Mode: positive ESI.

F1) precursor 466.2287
	87.0442 Th, 698 [C4H7O2+]
	105.0547 Th, 122 [C4H9O3+]
	155.0704 Th, 999 [C8H11O3+]
	173.0810 Th, 367 [C8H13O4+]
	191.0915 Th, 176 [C8H15O5+]
	241.1071 Th, 98 [C12H17O5+]
	259.1179 Th, 386 [C12H19O6+]
	277.1284 Th, 162 [C12H21O7+ (loss of C8H15NO4)]
	345.1548 Th, 82 [C16H25O8+ (loss of C4H11NO3)]
	363.1651 Th, 48 [C16H27O9+ (loss of C4H9NO2)]
Which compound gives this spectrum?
[M+NH4]+ of C20H32O11, probably CC(O)CC(=O)OC(C)CC(=O)OC(C)CC(=O)OC(C)CC(=O)OC(C)CC(=O)O. Eluted at 441 s.
Candidates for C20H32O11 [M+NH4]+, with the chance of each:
74% CC(O)CC(=O)OC(C)CC(=O)OC(C)CC(=O)OC(C)CC(=O)OC(C)CC(=O)O
26% other

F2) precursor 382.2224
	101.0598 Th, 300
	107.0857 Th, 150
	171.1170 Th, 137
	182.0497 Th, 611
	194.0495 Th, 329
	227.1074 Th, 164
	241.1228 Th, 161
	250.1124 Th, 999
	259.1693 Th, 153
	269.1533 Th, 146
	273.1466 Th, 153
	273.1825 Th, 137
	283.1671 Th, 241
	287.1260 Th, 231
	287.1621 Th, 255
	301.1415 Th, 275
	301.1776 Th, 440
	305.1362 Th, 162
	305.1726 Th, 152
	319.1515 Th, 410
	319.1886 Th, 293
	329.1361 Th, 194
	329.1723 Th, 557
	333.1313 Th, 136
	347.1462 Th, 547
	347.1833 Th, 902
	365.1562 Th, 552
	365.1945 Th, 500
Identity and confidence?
Composition C20H32NO6+; not identified further. A better scan would help confirm this. Eluted at 443 s.

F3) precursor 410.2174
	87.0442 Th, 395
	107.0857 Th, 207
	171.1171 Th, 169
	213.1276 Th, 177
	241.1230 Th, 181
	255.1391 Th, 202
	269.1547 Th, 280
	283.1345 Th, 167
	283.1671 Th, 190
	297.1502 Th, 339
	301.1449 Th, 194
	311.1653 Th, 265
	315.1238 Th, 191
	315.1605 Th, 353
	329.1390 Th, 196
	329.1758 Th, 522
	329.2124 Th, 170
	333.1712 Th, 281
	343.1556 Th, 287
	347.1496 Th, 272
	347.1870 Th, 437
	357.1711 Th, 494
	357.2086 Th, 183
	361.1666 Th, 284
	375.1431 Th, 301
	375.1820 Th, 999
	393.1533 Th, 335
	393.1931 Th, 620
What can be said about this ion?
C21H32NO7+; most likely C21H28O7 as [M+NH4]+. No structure assigned. Eluted at 444 s.

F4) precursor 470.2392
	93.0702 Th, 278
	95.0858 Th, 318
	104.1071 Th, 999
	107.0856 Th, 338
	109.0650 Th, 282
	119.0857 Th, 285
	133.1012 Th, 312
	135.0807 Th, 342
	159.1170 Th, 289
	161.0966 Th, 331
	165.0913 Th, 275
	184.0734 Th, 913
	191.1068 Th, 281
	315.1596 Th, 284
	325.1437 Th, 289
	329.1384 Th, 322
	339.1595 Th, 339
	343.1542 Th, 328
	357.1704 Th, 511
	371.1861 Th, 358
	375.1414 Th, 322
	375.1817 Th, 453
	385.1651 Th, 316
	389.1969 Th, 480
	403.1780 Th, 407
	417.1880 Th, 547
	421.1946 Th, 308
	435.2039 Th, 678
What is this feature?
Small ions: 165.0913 C10H13O2+, 159.1170 C12H15+, 135.0807 C9H11O+, 133.1012 C10H13+, 119.0857 C9H11+, 109.0650 C7H9O+, 107.0856 C8H11+, 104.1071 C5H14NO+, 95.0858 C7H11+, 93.0702 C7H9+. Possible markers: 104.1071 (choline). Eluted at 446 s.

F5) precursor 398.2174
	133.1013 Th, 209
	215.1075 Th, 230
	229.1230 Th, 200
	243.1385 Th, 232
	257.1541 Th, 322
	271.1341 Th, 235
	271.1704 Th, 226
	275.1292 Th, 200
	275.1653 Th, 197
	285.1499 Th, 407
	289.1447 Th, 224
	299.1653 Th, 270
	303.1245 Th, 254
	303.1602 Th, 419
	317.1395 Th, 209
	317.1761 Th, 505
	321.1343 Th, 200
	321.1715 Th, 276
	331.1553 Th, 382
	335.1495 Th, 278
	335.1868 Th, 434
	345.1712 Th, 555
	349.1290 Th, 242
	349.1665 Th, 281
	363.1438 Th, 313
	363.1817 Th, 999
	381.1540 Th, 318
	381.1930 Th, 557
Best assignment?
C20H32NO7+; most likely C20H28O7 as [M+NH4]+. No structure assigned. Eluted at 447 s.

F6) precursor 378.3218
	88.0759 Th, 93 [C4H10NO+]
	93.0699 Th, 29
	95.0856 Th, 30
	102.0914 Th, 81 [C5H12NO+]
	107.0857 Th, 40 [C8H11+]
	135.0802 Th, 33
	144.0657 Th, 48 [C6H10NO3+]
	171.1172 Th, 35
	193.0861 Th, 127
	228.2326 Th, 898 [C14H30NO+ (loss of C6H14O4)]
	255.1386 Th, 38
	269.1538 Th, 44
	271.1696 Th, 42
	283.1326 Th, 47
	287.1642 Th, 29
	297.1484 Th, 62
	297.1852 Th, 48
	301.1432 Th, 35
	315.1591 Th, 135
	325.1429 Th, 49
	325.1803 Th, 31
	343.1541 Th, 166
	343.1912 Th, 73
	360.1837 Th, 30
	360.3114 Th, 118 [C20H42NO4+ (loss of H2O)]
	361.1643 Th, 256
	361.2025 Th, 49
	378.3219 Th, 999 [C20H44NO5+ precursor]
Annotation?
[M+H]+ of C20H43NO5; a weak lead is CCCCCCCCCCN(CCO)CCOCCOCCOCCO or something close to it. Eluted at 451 s.
Candidates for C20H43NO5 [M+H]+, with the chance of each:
53% CCCCCCCCCCN(CCO)CCOCCOCCOCCO
47% other

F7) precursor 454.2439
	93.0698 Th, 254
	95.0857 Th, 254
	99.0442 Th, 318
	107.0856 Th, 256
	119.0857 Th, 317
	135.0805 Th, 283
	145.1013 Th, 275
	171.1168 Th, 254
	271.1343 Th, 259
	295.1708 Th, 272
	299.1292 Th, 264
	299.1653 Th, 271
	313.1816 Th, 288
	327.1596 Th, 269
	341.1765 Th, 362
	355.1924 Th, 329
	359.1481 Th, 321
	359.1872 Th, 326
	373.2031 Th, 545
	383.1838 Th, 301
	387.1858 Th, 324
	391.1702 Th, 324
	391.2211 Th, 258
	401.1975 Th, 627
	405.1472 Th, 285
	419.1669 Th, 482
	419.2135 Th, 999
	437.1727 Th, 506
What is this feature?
Composition C23H36NO8+; not identified further. Eluted at 452 s.

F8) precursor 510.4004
	84.0810 Th, 21 [C5H10N+]
	86.0968 Th, 26 [C5H12N+]
	88.0759 Th, 25 [C4H10NO+]
	89.0597 Th, 26 [C4H9O2+]
	102.0915 Th, 14
	105.0701 Th, 13
	107.0856 Th, 16 [C8H11+]
	114.0915 Th, 26 [C6H12NO+]
	119.0856 Th, 16 [C9H11+]
	121.1015 Th, 14
	132.1019 Th, 16 [C6H14NO2+]
	135.0806 Th, 15
	146.1177 Th, 19 [C7H16NO2+]
	176.1283 Th, 16 [C8H18NO3+]
	177.0331 Th, 21
	184.2061 Th, 20 [C12H26N+]
	190.1439 Th, 19 [C9H20NO3+]
	210.2218 Th, 27 [C14H28N+]
	212.2373 Th, 24 [C14H30N+]
	228.2325 Th, 171 [C14H30NO+]
	272.2586 Th, 174 [C16H34NO2+]
	316.2850 Th, 379 [C18H38NO3+ (loss of C8H18O5)]
	381.1515 Th, 19
	404.3374 Th, 172 [C22H46NO5+ (loss of C4H10O3)]
	448.3638 Th, 41 [C24H50NO6+ (loss of C2H6O2)]
	457.2282 Th, 17
	492.3895 Th, 36 [C26H54NO7+ (loss of H2O)]
	510.4004 Th, 999 [C26H56NO8+ precursor]
What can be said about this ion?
C26H56NO8+; most likely C26H55NO8 as [M+H]+. No structure assigned. A better scan would help confirm this. Eluted at 458 s.
Candidates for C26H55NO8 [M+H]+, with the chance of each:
31% CCCCCCCCCCN(CCOCCOCCOCCO)CCOCCOCCOCCO
69% other

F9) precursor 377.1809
	81.0702 Th, 357 [C6H9+]
	87.0442 Th, 999 [C4H7O2+]
	95.0492 Th, 226 [C6H7O+]
	95.0855 Th, 295 [C7H11+]
	101.0598 Th, 622 [C5H9O2+]
	107.0857 Th, 248 [C8H11+]
	109.0649 Th, 218 [C7H9O+]
	119.0705 Th, 586 [C5H11O3+]
	119.0853 Th, 276 [C9H11+]
	121.1013 Th, 226 [C9H13+]
	123.0804 Th, 246 [C8H11O+]
	133.1013 Th, 264 [C10H13+]
	145.1013 Th, 262 [C11H13+]
	155.0705 Th, 741 [C8H11O3+]
	157.1012 Th, 248 [C12H13+]
	159.1171 Th, 230 [C12H15+]
	171.1169 Th, 231 [C13H15+]
	173.0808 Th, 300 [C8H13O4+]
	185.1323 Th, 213 [C14H17+ (loss of C3H12O9)]
	239.1439 Th, 224
	285.1496 Th, 218
	292.1992 Th, 389
	295.1699 Th, 224
	299.1647 Th, 274
	313.1797 Th, 334
	331.1909 Th, 283
	341.1756 Th, 326
	359.1857 Th, 580
Annotation?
Tentative composition C17H29O9+. Eluted at 463 s.

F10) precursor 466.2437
	81.0701 Th, 162 [C6H9+]
	95.0856 Th, 130 [C7H11+]
	107.0857 Th, 154 [C8H11+]
	109.0649 Th, 109 [C7H9O+]
	109.1011 Th, 103 [C8H13+]
	119.0856 Th, 109 [C9H11+]
	121.1013 Th, 117 [C9H13+]
	133.1014 Th, 143 [C10H13+]
	135.0806 Th, 181 [C9H11O+]
	157.1014 Th, 115 [C12H13+]
	161.0958 Th, 106 [C11H13O+]
	171.1167 Th, 112 [C13H15+]
	184.2062 Th, 999 [C12H26N+]
	209.1177 Th, 101 [C12H17O3+]
	311.1644 Th, 104
	325.1812 Th, 118
	353.1759 Th, 142 [C22H25O4+ (loss of C2H11NO4)]
	367.1906 Th, 129 [C23H27O4+ (loss of CH9NO4)]
	371.1862 Th, 171 [C22H27O5+ (loss of C2H9NO3)]
	385.2010 Th, 179 [C23H29O5+ (loss of CH7NO3)]
	399.1839 Th, 135
	403.2165 Th, 119
	413.1897 Th, 169
	413.2450 Th, 134
	417.1996 Th, 124
	431.2072 Th, 393 [C24H31O7+ (loss of H2O + NH3)]
	449.1734 Th, 100
	449.2265 Th, 209
What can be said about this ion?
Tentative composition C24H36NO8+. Eluted at 469 s.

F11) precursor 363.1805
	81.0701 Th, 355 [C6H9+]
	93.0701 Th, 341 [C7H9+]
	95.0856 Th, 464 [C7H11+]
	107.0856 Th, 355 [C8H11+]
	109.1014 Th, 325 [C8H13+]
	119.0858 Th, 415 [C9H11+]
	123.0804 Th, 332 [C8H11O+]
	133.1014 Th, 361 [C10H13+]
	135.0806 Th, 335 [C9H11O+]
	145.1014 Th, 362 [C11H13+]
	157.1013 Th, 415 [C12H13+]
	159.1172 Th, 321 [C12H15+]
	171.1170 Th, 431 [C13H15+ (loss of C7H12O6)]
	173.0963 Th, 320 [C12H13O+ (loss of C8H14O5)]
	183.1170 Th, 348 [C14H15+ (loss of C6H12O6)]
	197.1325 Th, 360 [C15H17+ (loss of C5H10O6)]
	239.1439 Th, 387 [C17H19O+ (loss of C3H8O5)]
	243.1387 Th, 370 [C16H19O2+ (loss of C4H8O4)]
	257.1540 Th, 447 [C17H21O2+ (loss of C3H6O4)]
	267.1394 Th, 337
	271.1687 Th, 370 [C18H23O2+ (loss of C2H4O4)]
	285.1494 Th, 501 [C18H21O3+ (loss of C2H6O3)]
	299.1655 Th, 611
	303.1605 Th, 342
	317.1764 Th, 406
	327.1599 Th, 393 [C20H23O4+ (loss of 2 H2O)]
	345.1711 Th, 877
	363.1810 Th, 999 [C20H27O6+ precursor]
What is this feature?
C20H27O6+; most likely C20H26O6 as [M+H]+. No structure assigned. Eluted at 470 s.

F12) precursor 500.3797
	97.0649 Th, 34
	99.0806 Th, 48 [C6H11O+]
	115.0755 Th, 132 [C6H11O2+]
	117.0911 Th, 999 [C6H13O2+]
	135.0807 Th, 34
	175.1331 Th, 425 [C9H19O3+]
	233.1748 Th, 139 [C12H25O4+]
	251.1858 Th, 37
	291.2182 Th, 31
	483.3533 Th, 78 [C24H51O9+ (loss of NH3)]
Best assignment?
[M+NH4]+ of C24H50O9, probably PPG (8), CC(O)COC(C)COC(C)COC(C)COC(C)COC(C)COC(C)COC(C)CO. Eluted at 470 s.
Candidates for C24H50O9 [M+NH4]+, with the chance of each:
75% PPG (8), CC(O)COC(C)COC(C)COC(C)COC(C)COC(C)COC(C)COC(C)CO
5% OCCCOCCCOCCCOCCCOCCCOCCCOCCCOCCCO
4% CC(O)COC(C)COC(C)COC(C)COCC(C)OCC(C)OCC(C)OCC(C)O
16% other

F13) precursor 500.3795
	99.0806 Th, 42 [C6H11O+]
	101.0963 Th, 38
	115.0755 Th, 139 [C6H11O2+]
	117.0912 Th, 999 [C6H13O2+]
	175.1331 Th, 390 [C9H19O3+]
	192.1388 Th, 39
	233.1750 Th, 155 [C12H25O4+]
	251.1861 Th, 39
	483.3540 Th, 60 [C24H51O9+ (loss of NH3)]
What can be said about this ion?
[M+NH4]+ of C24H50O9, probably PPG (8), CC(O)COC(C)COC(C)COC(C)COC(C)COC(C)COC(C)COC(C)CO. Eluted at 476 s.
Candidates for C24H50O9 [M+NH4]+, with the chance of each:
77% PPG (8), CC(O)COC(C)COC(C)COC(C)COC(C)COC(C)COC(C)COC(C)CO
5% OCCCOCCCOCCCOCCCOCCCOCCCOCCCOCCCO
4% CC(O)COC(C)COC(C)COC(C)COCC(C)OCC(C)OCC(C)OCC(C)O
14% other

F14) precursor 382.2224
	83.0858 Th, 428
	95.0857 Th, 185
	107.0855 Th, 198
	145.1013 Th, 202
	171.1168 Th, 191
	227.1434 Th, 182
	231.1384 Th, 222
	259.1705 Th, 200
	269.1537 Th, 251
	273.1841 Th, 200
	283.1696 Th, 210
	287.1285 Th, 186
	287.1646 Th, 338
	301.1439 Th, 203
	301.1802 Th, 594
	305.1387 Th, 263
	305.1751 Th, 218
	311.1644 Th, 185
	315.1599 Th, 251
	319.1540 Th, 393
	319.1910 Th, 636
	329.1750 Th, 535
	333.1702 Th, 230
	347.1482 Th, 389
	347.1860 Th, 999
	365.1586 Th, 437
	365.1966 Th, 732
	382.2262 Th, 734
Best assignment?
Tentative formulas, best first: C20H32NO6+ (86% of fragment height). Top candidate: [M+NH4]+ of C20H28O6. Under C20H32NO6+: assigned ions: 365.1966 C20H29O6+, 347.1860 C20H27O5+, 333.1702 C19H25O5+, 329.1750 C20H25O4+, 319.1910 C19H27O4+, 319.1540 C18H23O5+, 315.1599 C19H23O4+, 311.1644 C20H23O3+, 305.1751 C18H25O4+, 305.1387 C17H21O5+, 301.1802 C19H25O3+, 301.1439 C18H21O4+, 287.1646 C18H23O3+, 287.1285 C17H19O4+, 283.1696 C19H23O2+, 269.1537 C18H21O2+, 259.1705 C17H23O2+, 231.1384 C15H19O2+, 171.1168 C13H15+, 145.1013 C11H13+, 107.0855 C8H11+, 95.0857 C7H11+, 83.0858 C6H11+. Mass differences fit NH3 to 365.1966, H2O + NH3 to 347.1860. Eluted at 483 s.

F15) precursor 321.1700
	81.0701 Th, 201 [C6H9+]
	83.0857 Th, 337 [C6H11+]
	95.0856 Th, 197 [C7H11+]
	107.0857 Th, 209 [C8H11+]
	109.0648 Th, 172 [C7H9O+]
	119.0855 Th, 199 [C9H11+]
	133.1015 Th, 198 [C10H13+ (loss of C8H12O5)]
	145.1013 Th, 186 [C11H13+ (loss of C7H12O5)]
	157.1013 Th, 178 [C12H13+ (loss of C6H12O5)]
	159.1171 Th, 217 [C12H15+ (loss of C6H10O5)]
	161.0961 Th, 176 [C11H13O+ (loss of C7H12O4)]
	173.0963 Th, 206 [C12H13O+ (loss of C6H12O4)]
	187.1118 Th, 202 [C13H15O+ (loss of C5H10O4)]
	201.1275 Th, 162 [C14H17O+ (loss of C4H8O4)]
	215.1070 Th, 220 [C14H15O2+ (loss of C4H10O3)]
	215.1428 Th, 204 [C15H19O+ (loss of C3H6O4)]
	229.1221 Th, 162 [C15H17O2+ (loss of C3H8O3)]
	243.1382 Th, 284 [C16H19O2+ (loss of C2H6O3)]
	257.1541 Th, 312 [C17H21O2+ (loss of CH2O2 + H2O)]
	261.1488 Th, 176 [C16H21O3+ (loss of C2H4O2)]
	275.1643 Th, 260 [C17H23O3+ (loss of CH2O2)]
	275.2481 Th, 163
	285.1490 Th, 178 [C18H21O3+ (loss of 2 H2O)]
	303.1595 Th, 557 [C18H23O4+ (loss of H2O)]
	303.1961 Th, 182
	303.2433 Th, 999
	304.1629 Th, 257
	321.1696 Th, 586 [C18H25O5+ precursor]
Identity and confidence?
C18H25O5+; most likely C18H24O5 as [M+H]+. No structure assigned. Eluted at 484 s.

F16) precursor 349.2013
	81.0702 Th, 330 [C6H9+]
	93.0701 Th, 299 [C7H9+]
	95.0855 Th, 338 [C7H11+]
	107.0855 Th, 447 [C8H11+]
	109.0650 Th, 296 [C7H9O+]
	119.0857 Th, 370 [C9H11+]
	133.1012 Th, 322 [C10H13+]
	135.0807 Th, 294 [C9H11O+]
	145.1014 Th, 320 [C11H13+]
	151.0757 Th, 293 [C9H11O2+ (loss of C11H18O3)]
	157.1015 Th, 358 [C12H13+ (loss of C8H16O5)]
	159.1171 Th, 370 [C12H15+ (loss of C8H14O5)]
	161.0966 Th, 305 [C11H13O+ (loss of C9H16O4)]
	173.0965 Th, 329 [C12H13O+ (loss of C8H16O4)]
	185.1326 Th, 316 [C14H17+ (loss of C6H12O5)]
	197.1330 Th, 317 [C15H17+ (loss of C5H12O5)]
	225.1281 Th, 327
	229.1228 Th, 340 [C15H17O2+ (loss of C5H12O3)]
	243.1387 Th, 407 [C16H19O2+ (loss of C4H10O3)]
	257.1548 Th, 366 [C17H21O2+ (loss of C3H8O3)]
	271.1345 Th, 429
	271.1707 Th, 388
	285.1859 Th, 415 [C19H25O2+ (loss of CH2O2 + H2O)]
	289.1813 Th, 311
	313.1815 Th, 604
	331.1548 Th, 425
	331.1919 Th, 858
	349.2023 Th, 999 [C20H29O5+ precursor]
Which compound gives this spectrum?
Composition C20H29O5+; not identified further. Eluted at 486 s.

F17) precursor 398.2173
	95.0856 Th, 299 [C7H11+]
	99.0441 Th, 276 [C5H7O2+]
	107.0857 Th, 326 [C8H11+]
	119.0856 Th, 286 [C9H11+]
	133.1013 Th, 272 [C10H13+]
	135.0802 Th, 257 [C9H11O+]
	145.1013 Th, 317 [C11H13+]
	173.0961 Th, 264 [C12H13O+]
	229.1231 Th, 273
	235.1697 Th, 320 [C15H23O2+ (loss of C5H9NO5)]
	243.1384 Th, 466
	257.1537 Th, 436 [C17H21O2+ (loss of C3H11NO5)]
	271.1338 Th, 263 [C17H19O3+ (loss of C3H13NO4)]
	275.1635 Th, 269 [C17H23O3+ (loss of C3H9NO4)]
	285.1498 Th, 532
	299.1653 Th, 258 [C19H23O3+ (loss of CH9NO4)]
	303.1602 Th, 714 [C18H23O4+ (loss of C2H9NO3)]
	317.1757 Th, 500 [C19H25O4+ (loss of CH7NO3)]
	321.1709 Th, 429 [C18H25O5+ (loss of C2H7NO2)]
	331.1555 Th, 681
	335.1869 Th, 999
	345.1710 Th, 530 [C20H25O5+ (loss of 2 H2O + NH3)]
	345.2078 Th, 292
	349.1664 Th, 495
	359.0297 Th, 284
	363.1814 Th, 995 [C20H27O6+ (loss of H2O + NH3)]
	363.2186 Th, 305
	381.1925 Th, 778
What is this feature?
C20H32NO7+; most likely C20H28O7 as [M+NH4]+. No structure assigned. Eluted at 488 s.

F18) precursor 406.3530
	83.0492 Th, 6 [C5H7O+]
	88.0758 Th, 27 [C4H10NO+]
	89.0599 Th, 12
	95.0855 Th, 7 [C7H11+]
	102.0917 Th, 7 [C5H12NO+]
	105.0700 Th, 7 [C8H9+]
	107.0855 Th, 8 [C8H11+]
	112.1122 Th, 23 [C7H14N+]
	114.0914 Th, 45 [C6H12NO+]
	119.0856 Th, 8 [C9H11+]
	132.1020 Th, 74 [C6H14NO2+]
	138.1279 Th, 10 [C9H16N+]
	145.1013 Th, 7 [C11H13+]
	176.1283 Th, 109 [C8H18NO3+]
	220.1546 Th, 22 [C10H22NO4+ (loss of C12H26O)]
	238.1651 Th, 39 [C10H24NO5+ (loss of C12H24)]
	256.2637 Th, 56 [C16H34NO+ (loss of C6H14O4)]
	300.2900 Th, 30 [C18H38NO2+ (loss of C4H10O3)]
	318.3006 Th, 25 [C18H40NO3+ (loss of C4H8O2)]
	325.1803 Th, 8
	326.2844 Th, 8
	343.1917 Th, 9
	353.1757 Th, 7
	362.3268 Th, 15 [C20H44NO4+ (loss of C2H4O)]
	370.2745 Th, 63
	371.1864 Th, 17
	389.1980 Th, 17
	406.3529 Th, 999 [C22H48NO5+ precursor]
What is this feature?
C22H48NO5+; most likely C22H48NO5 as [M]+. No structure assigned. Likely class: Organonitrogen compounds. Eluted at 501 s.
Candidates, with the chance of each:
10% CCCCCCCCCCCC[N+](CCO)(CCOCCO)CCOCCO as [M]+ (in silico)
7% CCCCCCCCCCCCN(CCO)CCOCCOCCOCCO as [M+H]+
83% other

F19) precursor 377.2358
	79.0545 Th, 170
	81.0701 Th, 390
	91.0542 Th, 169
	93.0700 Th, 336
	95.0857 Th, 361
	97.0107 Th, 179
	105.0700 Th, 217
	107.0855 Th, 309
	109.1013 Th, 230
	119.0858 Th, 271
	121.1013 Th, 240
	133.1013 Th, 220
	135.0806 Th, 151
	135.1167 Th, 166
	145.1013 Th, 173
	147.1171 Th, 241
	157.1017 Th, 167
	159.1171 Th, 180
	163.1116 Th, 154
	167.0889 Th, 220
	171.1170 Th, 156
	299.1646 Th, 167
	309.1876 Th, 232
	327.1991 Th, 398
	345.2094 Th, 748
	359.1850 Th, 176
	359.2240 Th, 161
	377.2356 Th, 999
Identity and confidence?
Tentative formulas, best first: C19H37O5S+ (96% of fragment height). Top candidate: [M+H]+ of C19H36O5S. Under C19H37O5S+: fragment formulas: 345.2094 C18H33O4S+, 327.1991 C18H31O3S+, 309.1876 C18H29O2S+, 171.1170 C13H15+, 167.0889 C10H15S+, 163.1116 C11H15O+, 159.1171 C12H15+, 157.1017 C12H13+, 147.1171 C11H15+, 145.1013 C11H13+, 135.1167 C10H15+, 135.0806 C9H11O+, 133.1013 C10H13+, 121.1013 C9H13+, 119.0858 C9H11+, 109.1013 C8H13+, 107.0855 C8H11+, 105.0700 C8H9+, 97.0107 C5H5S+, 95.0857 C7H11+, 93.0700 C7H9+, 91.0542 C7H7+, 81.0701 C6H9+, 79.0545 C6H7+. Mass differences fit CH4O to 345.2094. Eluted at 508 s.

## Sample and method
Source given for the study: environmental samples
Instrument: Q Exactive
Study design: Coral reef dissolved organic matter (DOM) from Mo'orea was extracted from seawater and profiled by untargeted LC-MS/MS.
Setting: coral reef, Mo'orea
Material: seawater DOM (PPL extract)
Method: Q Exactive LC-MS/MS, PPL extract
Study: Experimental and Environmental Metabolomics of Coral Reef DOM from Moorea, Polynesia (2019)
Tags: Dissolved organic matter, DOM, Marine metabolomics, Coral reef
